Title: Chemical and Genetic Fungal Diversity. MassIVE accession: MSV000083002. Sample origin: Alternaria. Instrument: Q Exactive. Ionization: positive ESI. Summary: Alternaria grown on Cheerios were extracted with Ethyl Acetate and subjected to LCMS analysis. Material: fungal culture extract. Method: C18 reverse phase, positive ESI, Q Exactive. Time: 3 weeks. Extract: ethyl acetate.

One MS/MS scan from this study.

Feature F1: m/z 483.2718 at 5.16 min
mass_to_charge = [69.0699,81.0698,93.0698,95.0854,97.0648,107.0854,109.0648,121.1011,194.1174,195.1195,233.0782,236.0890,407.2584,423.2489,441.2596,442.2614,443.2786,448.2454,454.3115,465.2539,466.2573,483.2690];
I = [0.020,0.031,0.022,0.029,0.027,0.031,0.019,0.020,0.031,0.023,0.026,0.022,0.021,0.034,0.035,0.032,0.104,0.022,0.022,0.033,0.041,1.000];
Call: Tentative composition C27H40NaO6+. This ion alone may not settle the call.
Annotated peaks: 483.2690 precursor; 443.2786 C27H39O5+ (loss of HNaO); 441.2596 C25H38NaO5+ (loss of C2H2O); 423.2489 C25H36NaO4+ (loss of C2H4O2); 407.2584 C27H35O3+ (loss of H5NaO3); 233.0782 C11H14NaO4+; 109.0648 C7H9O+; 107.0854 C8H11+; 97.0648 C6H9O+; 95.0854 C7H11+; 93.0698 C7H9+; 81.0698 C6H9+; 69.0699 C5H9+
